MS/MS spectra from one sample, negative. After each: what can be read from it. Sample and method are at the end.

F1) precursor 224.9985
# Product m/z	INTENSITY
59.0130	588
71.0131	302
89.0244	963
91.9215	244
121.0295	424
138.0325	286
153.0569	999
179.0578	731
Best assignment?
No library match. No formula scored well. The spectrum may be mixed. tR 180 s. CE 40.

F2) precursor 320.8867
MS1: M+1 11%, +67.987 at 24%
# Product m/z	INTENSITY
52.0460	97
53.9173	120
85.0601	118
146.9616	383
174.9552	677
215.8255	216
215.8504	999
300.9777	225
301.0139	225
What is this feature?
Reads as inorganic or metal-containing ion. tR 179 s. CE 40.

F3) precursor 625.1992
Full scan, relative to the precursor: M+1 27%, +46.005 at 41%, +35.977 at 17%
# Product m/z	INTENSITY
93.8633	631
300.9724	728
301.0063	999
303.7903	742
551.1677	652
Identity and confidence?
Best ion formula, uncertain: C25H37O18-. This scan alone may not settle the call. Much of the strong signal is not assigned to this ion. tR 183 s. CE 40.

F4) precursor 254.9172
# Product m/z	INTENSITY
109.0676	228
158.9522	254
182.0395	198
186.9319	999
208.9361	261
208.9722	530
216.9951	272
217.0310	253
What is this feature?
Reads as inorganic or metal-containing ion. The spectrum may be mixed. tR 183 s. CE 40.

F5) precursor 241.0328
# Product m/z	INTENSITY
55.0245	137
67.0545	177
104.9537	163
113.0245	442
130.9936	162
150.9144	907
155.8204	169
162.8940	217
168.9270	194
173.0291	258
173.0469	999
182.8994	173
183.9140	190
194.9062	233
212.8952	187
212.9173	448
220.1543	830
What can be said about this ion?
Reads as inorganic or metal-containing ion. The spectrum may be mixed. tR 183 s. CE 40.

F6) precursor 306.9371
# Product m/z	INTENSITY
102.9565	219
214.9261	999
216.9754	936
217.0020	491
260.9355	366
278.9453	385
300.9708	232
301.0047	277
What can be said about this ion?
Reads as inorganic or metal-containing ion. The spectrum may be mixed. tR 183 s. CE 40.

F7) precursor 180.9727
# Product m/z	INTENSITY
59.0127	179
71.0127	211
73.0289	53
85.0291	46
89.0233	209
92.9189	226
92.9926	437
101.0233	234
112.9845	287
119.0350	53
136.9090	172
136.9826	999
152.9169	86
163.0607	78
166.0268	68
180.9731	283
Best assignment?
Reads as inorganic or metal-containing ion. The spectrum may be mixed. tR 182 s. CE 40.

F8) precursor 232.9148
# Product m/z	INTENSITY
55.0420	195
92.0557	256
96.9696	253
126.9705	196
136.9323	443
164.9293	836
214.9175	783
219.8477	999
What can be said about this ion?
Reads as inorganic or metal-containing ion. This scan alone may not settle the call. The spectrum may be mixed. tR 183 s. CE 40.

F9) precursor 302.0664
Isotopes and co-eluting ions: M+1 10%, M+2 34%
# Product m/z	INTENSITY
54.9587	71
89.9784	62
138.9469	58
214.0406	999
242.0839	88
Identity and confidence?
Best ion formula, uncertain: C10H13ClN5O4-. Another ion of the same compound would help confirm this. tR 181 s. CE 40.

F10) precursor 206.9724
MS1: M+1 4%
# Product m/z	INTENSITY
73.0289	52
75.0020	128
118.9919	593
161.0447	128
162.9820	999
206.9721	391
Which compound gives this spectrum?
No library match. No formula scored well. Neutral losses: CO2 to 162.9820. tR 184 s. CE 40.

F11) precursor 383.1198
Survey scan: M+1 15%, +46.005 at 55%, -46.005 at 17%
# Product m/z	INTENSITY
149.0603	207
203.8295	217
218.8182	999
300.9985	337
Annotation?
Composition C14H23O12-; not identified further. Another ion of the same compound would help confirm this. Much of the strong signal is not assigned to this ion. tR 181 s. CE 40.

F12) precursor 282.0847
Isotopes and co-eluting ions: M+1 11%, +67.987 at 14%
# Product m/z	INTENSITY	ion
108.0202	73	C4H2N3O- loss of C6H10N2O4
133.0165	234
150.0413	999	C5H4N5O- (piece *n1cnc2c(=O)[nH]c(N)nc21)
173.1814	52
282.0844	437	C10H12N5O5- precursor
What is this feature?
[M-H]- of C10H13N5O5, probably Guanosine, Nc1nc2c(ncn2C2OC(CO)C(O)C2O)c(=O)[nH]1. Class: Purine nucleosides. tR 181 s. CE 40.
Ranked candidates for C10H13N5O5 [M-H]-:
- Guanosine, Nc1nc2c(ncn2C2OC(CO)C(O)C2O)c(=O)[nH]1: 0.83
- something else: 0.17

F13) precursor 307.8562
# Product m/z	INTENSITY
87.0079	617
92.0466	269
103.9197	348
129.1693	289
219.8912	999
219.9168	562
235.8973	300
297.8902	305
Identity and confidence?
Reads as inorganic or metal-containing ion. The spectrum may be mixed. tR 179 s. CE 40.

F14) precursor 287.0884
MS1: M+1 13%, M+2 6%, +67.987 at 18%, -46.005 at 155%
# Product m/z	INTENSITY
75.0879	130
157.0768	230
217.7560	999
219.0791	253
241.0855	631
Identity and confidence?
Best ion formula, uncertain: C11H15N2O7-. This scan alone may not settle the call. Much of the strong signal is not assigned to this ion. tR 180 s. CE 40.

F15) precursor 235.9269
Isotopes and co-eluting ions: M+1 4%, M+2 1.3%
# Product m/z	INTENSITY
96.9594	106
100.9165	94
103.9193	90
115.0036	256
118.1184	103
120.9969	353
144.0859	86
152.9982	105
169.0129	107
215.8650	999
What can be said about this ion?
Reads as inorganic or metal-containing ion. This scan alone may not settle the call. tR 179 s. CE 40.

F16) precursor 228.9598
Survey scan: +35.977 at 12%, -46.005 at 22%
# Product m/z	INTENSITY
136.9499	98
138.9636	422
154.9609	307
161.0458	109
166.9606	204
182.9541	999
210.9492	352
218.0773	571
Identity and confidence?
Reads as inorganic or metal-containing ion. tR 180 s. CE 40.

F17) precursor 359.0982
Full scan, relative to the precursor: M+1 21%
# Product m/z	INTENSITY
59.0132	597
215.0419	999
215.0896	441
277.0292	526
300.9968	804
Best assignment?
Best ion formula, uncertain: C15H19O10-. This scan alone may not settle the call. Much of the strong signal is not assigned to this ion. tR 182 s. CE 40.

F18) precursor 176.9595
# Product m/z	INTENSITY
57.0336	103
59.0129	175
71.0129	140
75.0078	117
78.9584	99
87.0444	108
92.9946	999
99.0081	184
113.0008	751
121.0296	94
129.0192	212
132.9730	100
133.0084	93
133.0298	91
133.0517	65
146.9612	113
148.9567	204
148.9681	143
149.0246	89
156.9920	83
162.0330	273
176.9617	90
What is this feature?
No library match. No formula scored well. The spectrum may be mixed. tR 183 s. CE 40.

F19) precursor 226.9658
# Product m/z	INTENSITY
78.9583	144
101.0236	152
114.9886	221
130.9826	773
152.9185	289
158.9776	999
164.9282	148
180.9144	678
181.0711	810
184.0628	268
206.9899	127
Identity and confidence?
Reads as inorganic or metal-containing ion. The spectrum may be mixed. tR 181 s. CE 40.

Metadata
Organism: Triticum aestivum
Instrument: Thermo Q Exactive HF-X Orbitrap
Study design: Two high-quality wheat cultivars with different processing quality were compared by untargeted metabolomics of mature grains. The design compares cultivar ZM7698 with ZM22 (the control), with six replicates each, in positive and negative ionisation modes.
Sample metadata: method: negative polarity, C18; strain: Zhengmai 7698; material: grain; extract: 80% methanol; cultivar: ZM7698
Study: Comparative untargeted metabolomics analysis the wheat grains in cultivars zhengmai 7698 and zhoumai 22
